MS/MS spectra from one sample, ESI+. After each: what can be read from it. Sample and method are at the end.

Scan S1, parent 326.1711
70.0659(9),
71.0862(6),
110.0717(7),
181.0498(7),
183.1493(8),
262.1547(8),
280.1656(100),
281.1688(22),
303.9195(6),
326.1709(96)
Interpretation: Ion C15H24N3O5+, likely [M+H]+ of C15H23N3O5; structure open. Observed at 121 s.
Peaks: 70.0659 = C4H8N+; 71.0862 = C5H11+; 110.0717 = C5H8N3+; 181.0498 = C9H9O4+; 183.1493 = C10H19N2O+; 262.1547 = C14H20N3O2+ (CH2O2 + H2O lost); 280.1656 = C14H22N3O3+ (CH2O2 lost); 326.1709 = precursor

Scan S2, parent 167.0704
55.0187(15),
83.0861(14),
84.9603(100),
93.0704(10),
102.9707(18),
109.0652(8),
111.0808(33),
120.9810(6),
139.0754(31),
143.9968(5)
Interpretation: Ion formula C9H11O3+; adduct and structure open. Observed at 122 s.

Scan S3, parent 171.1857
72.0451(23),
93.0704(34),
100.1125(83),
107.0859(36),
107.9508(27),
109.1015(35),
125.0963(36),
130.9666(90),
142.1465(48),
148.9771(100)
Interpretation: Ion formula C10H23N2+; adduct and structure open. A better scan would help confirm this. Much of the strong signal is not assigned to this ion. Observed at 123 s.

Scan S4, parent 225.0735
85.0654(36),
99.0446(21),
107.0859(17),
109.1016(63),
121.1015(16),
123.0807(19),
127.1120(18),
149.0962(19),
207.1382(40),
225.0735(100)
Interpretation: Ion C9H14NaO5+, likely [M+Na]+ of C9H14O5; structure open. Observed at 123 s.
Peaks: 85.0654 = C5H9O+; 99.0446 = C5H7O2+; 107.0859 = C8H11+; 123.0807 = C8H11O+; 225.0735 = precursor

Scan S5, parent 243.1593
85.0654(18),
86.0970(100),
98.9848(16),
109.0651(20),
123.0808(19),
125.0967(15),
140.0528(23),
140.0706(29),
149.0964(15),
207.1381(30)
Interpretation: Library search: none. No confident formula. Neutral losses: 2 H2O to 207.1381. By mass alone: 125.0967 C8H13O+, 123.0808 C8H11O+, 109.0651 C7H9O+, 86.0970 C5H12N+, 85.0654 C5H9O+. Often a marker: 86.0970 (leucine or isoleucine immonium); isomers are possible. Observed at 124 s.

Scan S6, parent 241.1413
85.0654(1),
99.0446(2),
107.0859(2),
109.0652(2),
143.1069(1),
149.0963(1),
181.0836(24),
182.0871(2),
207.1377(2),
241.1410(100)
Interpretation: Ion formula probably C11H22NaO4+. Observed at 124 s.
Peaks: 85.0654 = C5H9O+; 99.0446 = C5H7O2+; 107.0859 = C8H11+; 109.0652 = C7H9O+; 143.1069 = C8H15O2+ (C3H7NaO2 lost); 149.0963 = C10H13O+ (CH9NaO3 lost); 181.0836 = C8H14NaO3+ (C3H8O lost); 241.1410 = precursor

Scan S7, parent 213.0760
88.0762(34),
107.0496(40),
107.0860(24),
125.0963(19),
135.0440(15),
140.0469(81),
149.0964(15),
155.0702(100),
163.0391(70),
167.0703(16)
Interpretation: [M+H]+ of C10H12O5; best candidate, uncertain: Danielone, COc1cc(C(=O)CO)cc(OC)c1O. Observed at 125 s.
Peaks: 107.0496 = C7H7O+; 107.0860 = C8H11+; 125.0963 = C8H13O+ (C2O4 lost); 135.0440 = C8H7O2+ (C2H6O3 lost); 140.0469 = C7H8O3+•; 155.0702 = C8H11O3+ (C2H2O2 lost); 163.0391 = C9H7O3+ (CH6O2 lost); 167.0703 = C9H11O3+ (CH2O2 lost)
Possible structures for C10H12O5 [M+H]+ (probability): Danielone, COc1cc(C(=O)CO)cc(OC)c1O 0.50; 2-hydroxy-1-(3-hydroxy-2,4-dimethoxyphenyl)ethanone, COc1ccc(C(=O)CO)c(OC)c1O 0.03; none of these 0.47

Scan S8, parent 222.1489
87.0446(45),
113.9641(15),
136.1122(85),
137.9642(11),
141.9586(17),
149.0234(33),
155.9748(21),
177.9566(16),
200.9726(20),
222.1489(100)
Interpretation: Ion formula C13H20NO2+; adduct and structure open. A better scan would help confirm this. Observed at 126 s.

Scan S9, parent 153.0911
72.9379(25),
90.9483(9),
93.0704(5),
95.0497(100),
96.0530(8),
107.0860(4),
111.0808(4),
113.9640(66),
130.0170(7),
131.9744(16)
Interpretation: Ion C9H13O2+, likely [M+H]+ of C9H12O2; structure open. Much of the strong signal is not assigned to this ion. Observed at 127 s.

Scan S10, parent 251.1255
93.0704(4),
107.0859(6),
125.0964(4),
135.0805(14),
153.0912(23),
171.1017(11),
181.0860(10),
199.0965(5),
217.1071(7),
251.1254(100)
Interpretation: Ion formula probably C12H20NaO4+. A better scan would help confirm this. Observed at 127 s.
Peaks: 93.0704 = C7H9+; 107.0859 = C8H11+; 125.0964 = C8H13O+; 135.0805 = C9H11O+; 153.0912 = C9H13O2+ (C3H7NaO2 lost); 171.1017 = C9H15O3+ (C3H5NaO lost); 181.0860 = C10H13O3+ (C2H7NaO lost); 199.0965 = C10H15O4+ (C2H5Na lost); 251.1254 = precursor

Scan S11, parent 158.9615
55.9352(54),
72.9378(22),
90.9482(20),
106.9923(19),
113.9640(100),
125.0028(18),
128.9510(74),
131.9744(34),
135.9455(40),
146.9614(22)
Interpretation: Likely inorganic or metal-containing ion. Observed at 128 s.

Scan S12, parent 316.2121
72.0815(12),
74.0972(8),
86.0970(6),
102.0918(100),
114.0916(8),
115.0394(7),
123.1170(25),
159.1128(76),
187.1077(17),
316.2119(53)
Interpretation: Ion formula probably C16H30NO5+. A better scan would help confirm this. Observed at 128 s.
Peaks: 72.0815 = C4H10N+; 74.0972 = C4H12N+; 86.0970 = C5H12N+; 102.0918 = C5H12NO+; 114.0916 = C6H12NO+; 115.0394 = C5H7O3+; 123.1170 = C9H15+; 316.2119 = precursor

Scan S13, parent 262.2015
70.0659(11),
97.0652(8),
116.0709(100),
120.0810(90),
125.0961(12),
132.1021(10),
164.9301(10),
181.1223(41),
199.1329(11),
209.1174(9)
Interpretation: Ion formula probably C13H28NO4+. Observed at 129 s.
Peaks: 70.0659 = C4H8N+; 97.0652 = C6H9O+; 116.0709 = C5H10NO2+; 120.0810 = C8H10N+; 125.0961 = C8H13O+; 132.1021 = C6H14NO2+; 181.1223 = C11H17O2+ (C2H11NO2 lost); 199.1329 = C11H19O3+ (C2H9NO lost)

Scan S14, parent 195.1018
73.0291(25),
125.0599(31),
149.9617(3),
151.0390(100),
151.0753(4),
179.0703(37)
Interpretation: Ion C11H15O3+, likely [M+H]+ of C11H14O3; structure open. Observed at 131 s.
Peaks: 73.0291 = C3H5O2+; 125.0599 = C7H9O2+ (C4H6O lost); 151.0390 = C8H7O3+ (C3H8 lost); 179.0703 = C10H11O3+ (CH4 lost)

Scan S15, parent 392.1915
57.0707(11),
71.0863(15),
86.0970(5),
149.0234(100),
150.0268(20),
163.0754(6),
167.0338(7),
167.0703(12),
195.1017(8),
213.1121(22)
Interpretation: Tentatively Dihydrosyringin, COc1cc(CCCO)cc(OC)c1OC1OC(CO)C(O)C(O)C1O or a related isomer (C17H26O9, [M+NH4]+). Observed at 132 s.
Peaks: 57.0707 = C4H9+; 71.0863 = C5H11+; 149.0234 = C8H5O3+; 163.0754 = C10H11O2+; 167.0338 = C8H7O4+; 167.0703 = C9H11O3+; 195.1017 = C11H15O3+; 213.1121 = C11H17O4+
Possible structures for C17H26O9 [M+NH4]+ (probability): Dihydrosyringin, COc1cc(CCCO)cc(OC)c1OC1OC(CO)C(O)C(O)C1O 0.34; none of these 0.66

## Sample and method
Sample origin: Homo sapiens
Acquired on: Q Exactive
Study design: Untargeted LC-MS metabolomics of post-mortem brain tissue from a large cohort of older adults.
Material: brain tissue
Project: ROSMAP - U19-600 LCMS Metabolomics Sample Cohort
